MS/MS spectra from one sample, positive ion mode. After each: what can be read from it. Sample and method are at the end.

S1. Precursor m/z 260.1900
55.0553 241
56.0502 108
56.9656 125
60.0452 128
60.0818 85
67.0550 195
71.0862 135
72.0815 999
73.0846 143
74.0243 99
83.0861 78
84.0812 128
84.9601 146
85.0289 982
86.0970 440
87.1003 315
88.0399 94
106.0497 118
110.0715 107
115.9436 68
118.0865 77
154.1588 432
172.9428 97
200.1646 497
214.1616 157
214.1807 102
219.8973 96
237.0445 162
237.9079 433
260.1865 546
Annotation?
Small ions: 154.1588 C10H20N+, 86.0970 C5H12N+, 84.0812 C5H10N+, 83.0861 C6H11+, 72.0815 C4H10N+, 71.0862 C5H11+, 67.0550 C5H7+, 60.0818 C3H10N+, 60.0452 C2H6NO+, 56.0502 C3H6N+, 55.0553 C4H7+. Possible markers: 86.0970 (leucine or isoleucine immonium). No confident formula. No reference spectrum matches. Eluted at 3.1 min.

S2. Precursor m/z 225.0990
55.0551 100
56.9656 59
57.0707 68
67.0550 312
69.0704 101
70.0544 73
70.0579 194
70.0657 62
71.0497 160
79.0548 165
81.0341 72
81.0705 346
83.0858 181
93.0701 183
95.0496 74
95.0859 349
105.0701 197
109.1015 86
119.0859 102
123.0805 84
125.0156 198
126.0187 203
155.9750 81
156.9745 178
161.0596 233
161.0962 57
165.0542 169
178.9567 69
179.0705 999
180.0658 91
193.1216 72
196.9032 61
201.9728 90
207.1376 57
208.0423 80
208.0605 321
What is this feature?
Reads as calcium adduct ion (CaC5H19N3O4+). Eluted at 3.1 min.

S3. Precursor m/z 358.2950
67.0549 32
70.0659 46 C4H8N+
71.0609 167
79.0548 27
79.9165 26
84.0448 35
84.0813 119 C5H10N+
86.0972 40
89.0602 56
90.0556 45 C3H8NO2+
95.0862 43 C7H11+
98.0968 41 C6H12N+
99.0439 28
107.0862 29
109.1017 29
114.0666 26
120.0811 35
122.0600 37
127.0741 50
136.0759 31
140.0819 563
156.0785 27
186.0875 999
189.1016 61
276.1674 38
289.8353 34
340.1820 62
Which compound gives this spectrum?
Tentative composition C20H40NO4+. Eluted at 3.1 min.

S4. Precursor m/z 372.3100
55.0551 55 C4H7+
60.0564 54
67.0551 26
69.0706 22
70.0658 344 C4H8N+
72.0815 402 C4H10N+
74.0971 110 C4H12N+
79.0547 26
81.0703 31
84.0450 181 C4H6NO+
84.0814 268 C5H10N+
86.0971 210 C5H12N+
89.0602 22
91.0547 55 C7H7+
102.0553 29
103.0552 46 C8H7+
112.0872 33
116.0709 67 C5H10NO2+
120.0811 450 C8H10N+
121.0843 24
127.0500 24
129.1024 99
130.0863 94 C6H12NO2+
130.0965 27
140.0012 23
140.0683 999
147.1127 161
158.0930 57
175.1190 67
236.0994 87
315.1480 309
322.1227 94
342.1444 25
346.1574 170
353.8243 67
366.8287 28
Identity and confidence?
Tentative composition C21H42NO4+. This scan alone may not settle the call. Eluted at 3.2 min.

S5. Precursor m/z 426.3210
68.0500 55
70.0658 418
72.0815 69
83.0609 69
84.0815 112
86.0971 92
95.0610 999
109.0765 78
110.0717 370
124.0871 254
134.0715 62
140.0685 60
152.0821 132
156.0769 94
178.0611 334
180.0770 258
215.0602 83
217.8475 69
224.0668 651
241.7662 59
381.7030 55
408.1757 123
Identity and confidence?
Small ions: 109.0765 C6H9N2+, 95.0610 C5H7N2+, 86.0971 C5H12N+, 84.0815 C5H10N+, 83.0609 C4H7N2+, 72.0815 C4H10N+, 70.0658 C4H8N+, 68.0500 C4H6N+. Possible markers: 70.0658 (proline immonium). No confident formula. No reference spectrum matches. Eluted at 3.1 min.

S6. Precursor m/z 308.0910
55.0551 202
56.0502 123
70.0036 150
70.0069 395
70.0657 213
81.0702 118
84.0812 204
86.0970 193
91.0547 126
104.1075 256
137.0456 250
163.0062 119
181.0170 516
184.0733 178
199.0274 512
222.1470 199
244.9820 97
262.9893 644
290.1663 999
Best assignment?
Tentative composition C17H11N5Na+. This scan alone may not settle the call. Eluted at 3.2 min.

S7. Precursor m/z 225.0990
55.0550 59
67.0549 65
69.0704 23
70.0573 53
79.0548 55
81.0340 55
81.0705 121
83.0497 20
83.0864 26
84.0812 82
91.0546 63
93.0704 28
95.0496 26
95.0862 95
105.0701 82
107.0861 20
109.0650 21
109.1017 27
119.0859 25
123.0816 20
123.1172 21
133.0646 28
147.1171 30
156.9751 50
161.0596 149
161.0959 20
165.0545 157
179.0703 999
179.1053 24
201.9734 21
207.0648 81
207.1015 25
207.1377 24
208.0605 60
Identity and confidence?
Reads as calcium adduct ion (CaC5H19N3O4+). Eluted at 3.2 min.

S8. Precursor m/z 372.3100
55.0551 93 C4H7+
56.0504 89 C3H6N+
60.0565 52
67.0548 104 C5H7+
70.0658 713 C4H8N+
72.0815 529 C4H10N+
74.0969 70 C4H12N+
79.0549 66 C6H7+
81.0704 274 C6H9+
84.0450 267 C4H6NO+
84.0813 398 C5H10N+
86.0969 214 C5H12N+
91.0548 82 C7H7+
103.9529 51
105.0698 61 C8H9+
116.0708 70 C5H10NO2+
120.0815 407 C8H10N+
129.1018 62
130.0863 101 C6H12NO2+
140.0684 999
151.1121 56 C10H15O+
158.0925 82
167.0649 49
175.1192 191
187.1185 54
308.3028 53
315.1518 70
346.1544 72
What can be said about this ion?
Tentative composition C21H42NO4+. This scan alone may not settle the call. Eluted at 3.2 min.

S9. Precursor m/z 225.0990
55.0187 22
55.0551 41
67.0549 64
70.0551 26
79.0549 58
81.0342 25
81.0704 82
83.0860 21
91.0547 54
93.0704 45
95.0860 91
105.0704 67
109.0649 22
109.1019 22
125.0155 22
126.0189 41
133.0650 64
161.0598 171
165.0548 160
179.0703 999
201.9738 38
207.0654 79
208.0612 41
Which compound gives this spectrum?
Reads as calcium adduct ion (CaC5H19N3O4+). Eluted at 3.1 min.

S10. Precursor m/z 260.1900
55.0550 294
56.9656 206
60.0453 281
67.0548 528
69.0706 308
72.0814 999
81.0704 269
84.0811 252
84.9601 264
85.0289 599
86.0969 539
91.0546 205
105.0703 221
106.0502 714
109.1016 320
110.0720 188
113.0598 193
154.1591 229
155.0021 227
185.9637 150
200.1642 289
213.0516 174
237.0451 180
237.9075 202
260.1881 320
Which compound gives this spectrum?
Small ions: 154.1591 C10H20N+, 109.1016 C8H13+, 86.0969 C5H12N+, 84.0811 C5H10N+, 81.0704 C6H9+, 72.0814 C4H10N+, 69.0706 C5H9+, 67.0548 C5H7+, 60.0453 C2H6NO+, 55.0550 C4H7+. Possible markers: 86.0969 (leucine or isoleucine immonium), 84.0811 (lysine or pipecolate immonium). No confident formula. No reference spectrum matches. Eluted at 3.2 min.

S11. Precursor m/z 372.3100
56.0504 34
59.0500 56 C3H7O+
69.0708 23
70.0658 355 C4H8N+
71.0499 29
71.0691 56
72.0814 135 C4H10N+
74.0970 152 C4H12N+
74.1008 26
79.0547 35
82.0658 31
84.0449 49 C4H6NO+
84.0813 106 C5H10N+
86.0970 409 C5H12N+
87.0445 101 C4H7O2+
89.0602 391
95.0859 35
103.0394 764 C4H7O3+
110.0711 38
116.0713 41 C5H10NO2+
120.0808 137 C8H10N+
129.1024 37
133.0861 217
138.8223 21
140.0683 999
168.1388 31
177.1123 51
220.0101 27
291.1908 44
309.1963 44
311.1378 114
355.1950 158
What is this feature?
Tentative composition C21H42NO4+. This scan alone may not settle the call. Eluted at 3.1 min.

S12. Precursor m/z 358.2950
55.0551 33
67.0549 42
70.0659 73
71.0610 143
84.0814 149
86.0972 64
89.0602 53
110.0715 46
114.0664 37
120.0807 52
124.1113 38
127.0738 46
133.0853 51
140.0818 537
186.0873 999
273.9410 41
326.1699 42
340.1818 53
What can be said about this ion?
Tentative composition C20H40NO4+. This scan alone may not settle the call. Eluted at 3.1 min.

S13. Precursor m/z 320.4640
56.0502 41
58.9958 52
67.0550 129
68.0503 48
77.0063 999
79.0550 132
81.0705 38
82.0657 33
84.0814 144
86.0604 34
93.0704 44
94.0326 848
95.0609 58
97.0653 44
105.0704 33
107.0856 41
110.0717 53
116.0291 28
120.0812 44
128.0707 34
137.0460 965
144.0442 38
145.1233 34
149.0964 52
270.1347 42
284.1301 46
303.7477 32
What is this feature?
Small ions: 95.0609 C5H7N2+, 84.0814 C5H10N+, 79.0550 C6H7+, 67.0550 C5H7+. No confident formula. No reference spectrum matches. Eluted at 3.1 min.

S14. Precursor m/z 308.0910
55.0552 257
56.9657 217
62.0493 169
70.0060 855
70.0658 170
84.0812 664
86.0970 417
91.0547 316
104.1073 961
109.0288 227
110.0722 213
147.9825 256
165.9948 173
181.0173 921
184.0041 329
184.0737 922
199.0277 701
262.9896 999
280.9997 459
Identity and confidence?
Small ions: 104.1073 C5H14NO+, 91.0547 C7H7+, 86.0970 C5H12N+, 84.0812 C5H10N+, 70.0658 C4H8N+, 55.0552 C4H7+. Possible markers: 104.1073 (choline), 91.0547 (benzyl or tropylium), 84.0812 (lysine or pipecolate immonium). No confident formula. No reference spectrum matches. Eluted at 3.1 min.

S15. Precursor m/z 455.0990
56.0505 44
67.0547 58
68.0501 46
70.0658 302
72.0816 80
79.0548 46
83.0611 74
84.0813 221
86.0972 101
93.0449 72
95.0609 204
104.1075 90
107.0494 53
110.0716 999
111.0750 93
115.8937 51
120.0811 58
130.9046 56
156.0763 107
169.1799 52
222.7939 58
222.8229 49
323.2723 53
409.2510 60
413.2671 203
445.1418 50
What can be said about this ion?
Small ions: 120.0811 C8H10N+, 104.1075 C5H14NO+, 95.0609 C5H7N2+, 86.0972 C5H12N+, 84.0813 C5H10N+, 83.0611 C4H7N2+, 72.0816 C4H10N+, 70.0658 C4H8N+, 67.0547 C5H7+. Possible markers: 84.0813 (lysine or pipecolate immonium), 70.0658 (proline immonium). No confident formula. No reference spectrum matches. Eluted at 3.2 min.

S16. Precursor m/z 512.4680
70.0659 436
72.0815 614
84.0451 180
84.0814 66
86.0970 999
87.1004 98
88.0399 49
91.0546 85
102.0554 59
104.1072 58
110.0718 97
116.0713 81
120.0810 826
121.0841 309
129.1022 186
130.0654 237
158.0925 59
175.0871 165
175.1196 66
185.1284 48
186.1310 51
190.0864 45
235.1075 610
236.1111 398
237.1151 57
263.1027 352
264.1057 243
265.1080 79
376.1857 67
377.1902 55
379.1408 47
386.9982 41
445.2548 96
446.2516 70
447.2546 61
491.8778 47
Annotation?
Small ions: 130.0654 C9H8N+, 120.0810 C8H10N+, 116.0713 C5H10NO2+, 104.1072 C5H14NO+, 102.0554 C4H8NO2+, 91.0546 C7H7+, 86.0970 C5H12N+, 84.0814 C5H10N+, 84.0451 C4H6NO+, 72.0815 C4H10N+, 70.0659 C4H8N+. Possible markers: 130.0654 (indole methylene), 120.0810 (phenylalanine immonium), 86.0970 (leucine or isoleucine immonium). Formula candidates: C31H62NO4+ 0.35. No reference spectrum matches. Eluted at 3.2 min.

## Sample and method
Species: Papio
Acquired on: Q Exactive
Preparation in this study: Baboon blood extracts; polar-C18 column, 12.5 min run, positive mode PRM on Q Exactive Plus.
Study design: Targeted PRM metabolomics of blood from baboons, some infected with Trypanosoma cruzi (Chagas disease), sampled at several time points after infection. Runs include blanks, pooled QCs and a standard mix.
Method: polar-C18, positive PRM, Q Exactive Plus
Material: blood
Title: Massive UTEP BB Pos PRM 04192019
